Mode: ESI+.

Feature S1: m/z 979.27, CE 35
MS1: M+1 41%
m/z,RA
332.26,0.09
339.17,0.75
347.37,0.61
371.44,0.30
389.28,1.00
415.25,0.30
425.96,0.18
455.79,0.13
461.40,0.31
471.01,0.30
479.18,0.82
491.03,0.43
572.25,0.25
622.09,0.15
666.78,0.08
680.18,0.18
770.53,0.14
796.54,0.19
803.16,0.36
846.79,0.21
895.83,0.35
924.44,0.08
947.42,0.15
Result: Best ion formula, uncertain: C44H51O25+. This scan alone may not settle the call. It comes off at 22.8 min.

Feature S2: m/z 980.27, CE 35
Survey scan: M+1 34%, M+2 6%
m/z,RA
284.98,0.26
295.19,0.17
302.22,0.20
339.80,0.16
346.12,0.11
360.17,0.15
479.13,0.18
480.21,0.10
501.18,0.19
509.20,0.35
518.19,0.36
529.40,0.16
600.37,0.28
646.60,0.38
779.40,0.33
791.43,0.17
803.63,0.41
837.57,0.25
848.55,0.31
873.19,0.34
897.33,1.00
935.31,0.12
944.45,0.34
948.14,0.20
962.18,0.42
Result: Best ion formula, uncertain: C44H51O25+. The selected precursor is its M+1 isotope peak. It comes off at 22.8 min.

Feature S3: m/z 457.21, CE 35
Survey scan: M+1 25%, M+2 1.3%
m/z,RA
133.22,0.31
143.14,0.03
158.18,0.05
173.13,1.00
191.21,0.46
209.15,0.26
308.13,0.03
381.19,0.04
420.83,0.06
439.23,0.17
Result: Best ion formula, uncertain: C22H33O10+. This spectrum alone may not be enough to confirm it. It comes off at 23.1 min.

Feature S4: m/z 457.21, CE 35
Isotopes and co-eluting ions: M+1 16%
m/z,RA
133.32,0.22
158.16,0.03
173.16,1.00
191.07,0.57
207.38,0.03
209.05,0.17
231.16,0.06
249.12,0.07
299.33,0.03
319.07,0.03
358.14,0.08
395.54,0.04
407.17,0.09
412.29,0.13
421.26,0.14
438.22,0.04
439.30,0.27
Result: Best ion formula, uncertain: C22H33O10+. This spectrum alone may not be enough to confirm it. It comes off at 23.1 min.

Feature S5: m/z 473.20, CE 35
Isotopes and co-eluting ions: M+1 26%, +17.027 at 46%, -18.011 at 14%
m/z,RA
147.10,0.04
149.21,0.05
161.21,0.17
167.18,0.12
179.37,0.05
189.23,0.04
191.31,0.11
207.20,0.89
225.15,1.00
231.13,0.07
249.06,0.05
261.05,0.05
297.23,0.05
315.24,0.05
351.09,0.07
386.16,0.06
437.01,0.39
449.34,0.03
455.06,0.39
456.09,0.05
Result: Best ion formula, uncertain: C22H33O11+. This spectrum alone may not be enough to confirm it. It comes off at 23.9 min.

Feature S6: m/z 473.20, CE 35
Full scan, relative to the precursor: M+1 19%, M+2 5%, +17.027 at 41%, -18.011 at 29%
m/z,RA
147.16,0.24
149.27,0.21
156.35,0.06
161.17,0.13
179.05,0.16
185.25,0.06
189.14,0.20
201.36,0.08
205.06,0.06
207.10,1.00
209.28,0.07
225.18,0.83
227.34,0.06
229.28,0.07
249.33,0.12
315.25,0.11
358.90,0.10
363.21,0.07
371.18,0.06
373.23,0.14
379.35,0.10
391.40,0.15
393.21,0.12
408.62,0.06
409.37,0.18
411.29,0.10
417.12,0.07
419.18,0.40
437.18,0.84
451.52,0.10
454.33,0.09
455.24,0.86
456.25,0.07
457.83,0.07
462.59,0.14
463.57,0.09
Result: Best ion formula, uncertain: C22H33O11+. This spectrum alone may not be enough to confirm it. It comes off at 23.9 min.

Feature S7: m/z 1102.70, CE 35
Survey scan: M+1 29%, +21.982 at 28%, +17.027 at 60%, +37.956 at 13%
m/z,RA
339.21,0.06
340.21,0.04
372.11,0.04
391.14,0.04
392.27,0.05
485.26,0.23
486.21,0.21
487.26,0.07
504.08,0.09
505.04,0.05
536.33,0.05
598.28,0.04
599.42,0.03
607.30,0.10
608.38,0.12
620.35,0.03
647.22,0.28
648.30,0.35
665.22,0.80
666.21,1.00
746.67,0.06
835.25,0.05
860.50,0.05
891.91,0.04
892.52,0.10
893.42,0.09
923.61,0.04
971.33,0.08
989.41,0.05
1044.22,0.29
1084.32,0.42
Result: Tentatively Aureobasidin A, CCC(C)C1NC(=O)C2CCCN2C(=O)C(Cc2ccccc2)N(C)C(=O)C(Cc2ccccc2)NC(=O)C(C(C)C)N(C)C(=O)C(C(C)CC)OC(=O)C(C(C)(C)O)N(C)C(=O)C(CC(C)C)NC(=O)C(C(C)C)N(C)C1=O or a related isomer (C60H92N8O11, [M+H]+). The selected precursor is its M+1 isotope peak. It comes off at 24.0 min.

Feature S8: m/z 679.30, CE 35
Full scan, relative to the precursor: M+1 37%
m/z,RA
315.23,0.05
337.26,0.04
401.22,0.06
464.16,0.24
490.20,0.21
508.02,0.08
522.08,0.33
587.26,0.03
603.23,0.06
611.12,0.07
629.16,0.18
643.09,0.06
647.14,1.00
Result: Best ion formula, uncertain: C35H43N4O10+. This spectrum alone may not be enough to confirm it. It comes off at 25.5 min.

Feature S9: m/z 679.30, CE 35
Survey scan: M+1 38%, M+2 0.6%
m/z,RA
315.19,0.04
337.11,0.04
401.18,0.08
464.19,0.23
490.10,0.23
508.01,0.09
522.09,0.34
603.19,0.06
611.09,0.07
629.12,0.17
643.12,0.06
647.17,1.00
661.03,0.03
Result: Best ion formula, uncertain: C35H43N4O10+. This spectrum alone may not be enough to confirm it. It comes off at 25.6 min.

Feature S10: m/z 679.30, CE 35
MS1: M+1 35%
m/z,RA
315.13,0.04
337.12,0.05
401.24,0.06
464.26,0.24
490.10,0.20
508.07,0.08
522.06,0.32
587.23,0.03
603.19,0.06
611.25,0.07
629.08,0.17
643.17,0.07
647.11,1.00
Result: Best ion formula, uncertain: C35H43N4O10+. This spectrum alone may not be enough to confirm it. It comes off at 25.6 min.

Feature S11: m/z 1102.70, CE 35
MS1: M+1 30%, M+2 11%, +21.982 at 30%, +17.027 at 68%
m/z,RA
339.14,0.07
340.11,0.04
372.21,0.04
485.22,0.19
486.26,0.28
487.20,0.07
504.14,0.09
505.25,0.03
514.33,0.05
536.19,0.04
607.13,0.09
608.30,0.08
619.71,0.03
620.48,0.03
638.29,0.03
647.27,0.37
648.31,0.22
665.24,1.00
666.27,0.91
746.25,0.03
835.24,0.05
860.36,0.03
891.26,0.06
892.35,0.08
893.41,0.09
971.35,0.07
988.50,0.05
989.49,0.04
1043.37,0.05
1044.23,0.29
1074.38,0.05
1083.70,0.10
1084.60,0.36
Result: Tentatively Aureobasidin A, CCC(C)C1NC(=O)C2CCCN2C(=O)C(Cc2ccccc2)N(C)C(=O)C(Cc2ccccc2)NC(=O)C(C(C)C)N(C)C(=O)C(C(C)CC)OC(=O)C(C(C)(C)O)N(C)C(=O)C(CC(C)C)NC(=O)C(C(C)C)N(C)C1=O or a related isomer (C60H92N8O11, [M+H]+). The selected precursor is its M+1 isotope peak. It comes off at 26.2 min.

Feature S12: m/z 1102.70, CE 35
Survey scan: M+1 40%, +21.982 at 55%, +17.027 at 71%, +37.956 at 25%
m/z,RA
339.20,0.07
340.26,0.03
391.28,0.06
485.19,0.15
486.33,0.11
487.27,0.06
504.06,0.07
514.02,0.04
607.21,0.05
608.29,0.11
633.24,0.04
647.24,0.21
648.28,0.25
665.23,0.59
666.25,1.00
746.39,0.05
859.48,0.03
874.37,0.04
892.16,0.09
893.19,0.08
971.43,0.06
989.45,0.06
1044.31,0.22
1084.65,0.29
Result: Tentatively Aureobasidin A, CCC(C)C1NC(=O)C2CCCN2C(=O)C(Cc2ccccc2)N(C)C(=O)C(Cc2ccccc2)NC(=O)C(C(C)C)N(C)C(=O)C(C(C)CC)OC(=O)C(C(C)(C)O)N(C)C(=O)C(CC(C)C)NC(=O)C(C(C)C)N(C)C1=O or a related isomer (C60H92N8O11, [M+H]+). The selected precursor is its M+1 isotope peak. It comes off at 26.2 min.

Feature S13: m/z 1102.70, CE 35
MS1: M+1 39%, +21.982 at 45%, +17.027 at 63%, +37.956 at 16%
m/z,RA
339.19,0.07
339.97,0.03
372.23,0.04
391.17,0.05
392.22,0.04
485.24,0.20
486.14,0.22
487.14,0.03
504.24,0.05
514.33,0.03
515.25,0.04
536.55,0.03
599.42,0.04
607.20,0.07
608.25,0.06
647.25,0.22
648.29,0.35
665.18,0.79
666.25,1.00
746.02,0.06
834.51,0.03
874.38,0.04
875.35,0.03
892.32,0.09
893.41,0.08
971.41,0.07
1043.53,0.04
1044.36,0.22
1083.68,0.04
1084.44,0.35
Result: Tentatively Aureobasidin A, CCC(C)C1NC(=O)C2CCCN2C(=O)C(Cc2ccccc2)N(C)C(=O)C(Cc2ccccc2)NC(=O)C(C(C)C)N(C)C(=O)C(C(C)CC)OC(=O)C(C(C)(C)O)N(C)C(=O)C(CC(C)C)NC(=O)C(C(C)C)N(C)C1=O or a related isomer (C60H92N8O11, [M+H]+). The selected precursor is its M+1 isotope peak. It comes off at 26.2 min.

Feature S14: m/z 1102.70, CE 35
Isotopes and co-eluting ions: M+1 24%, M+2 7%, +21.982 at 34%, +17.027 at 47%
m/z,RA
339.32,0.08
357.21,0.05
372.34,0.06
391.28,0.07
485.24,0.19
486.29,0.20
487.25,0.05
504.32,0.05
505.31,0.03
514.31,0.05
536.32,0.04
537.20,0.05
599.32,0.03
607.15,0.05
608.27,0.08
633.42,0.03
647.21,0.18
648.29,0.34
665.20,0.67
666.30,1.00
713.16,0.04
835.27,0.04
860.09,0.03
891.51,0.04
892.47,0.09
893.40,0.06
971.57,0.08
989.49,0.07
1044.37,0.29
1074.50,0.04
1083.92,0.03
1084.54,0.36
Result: Tentatively Aureobasidin A, CCC(C)C1NC(=O)C2CCCN2C(=O)C(Cc2ccccc2)N(C)C(=O)C(Cc2ccccc2)NC(=O)C(C(C)C)N(C)C(=O)C(C(C)CC)OC(=O)C(C(C)(C)O)N(C)C(=O)C(CC(C)C)NC(=O)C(C(C)C)N(C)C1=O or a related isomer (C60H92N8O11, [M+H]+). The selected precursor is its M+1 isotope peak. It comes off at 26.3 min.

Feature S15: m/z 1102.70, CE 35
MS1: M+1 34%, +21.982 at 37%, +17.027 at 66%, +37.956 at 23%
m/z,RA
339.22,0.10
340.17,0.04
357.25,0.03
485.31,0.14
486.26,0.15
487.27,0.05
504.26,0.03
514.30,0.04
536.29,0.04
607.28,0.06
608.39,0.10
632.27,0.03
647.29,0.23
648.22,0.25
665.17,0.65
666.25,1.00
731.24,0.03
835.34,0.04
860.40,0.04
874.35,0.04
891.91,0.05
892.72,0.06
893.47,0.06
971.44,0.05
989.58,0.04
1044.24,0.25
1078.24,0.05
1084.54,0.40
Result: Tentatively Aureobasidin A, CCC(C)C1NC(=O)C2CCCN2C(=O)C(Cc2ccccc2)N(C)C(=O)C(Cc2ccccc2)NC(=O)C(C(C)C)N(C)C(=O)C(C(C)CC)OC(=O)C(C(C)(C)O)N(C)C(=O)C(CC(C)C)NC(=O)C(C(C)C)N(C)C1=O or a related isomer (C60H92N8O11, [M+H]+). The selected precursor is its M+1 isotope peak. It comes off at 26.3 min.

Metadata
Study organism: Spinacia oleracea
Mass spectrometer: LTQ-FT (Thermo Fisher Scientific)
This injection: cultivar: Nihon; organism: Spinacia oleracea; treatment: normal film
Accession: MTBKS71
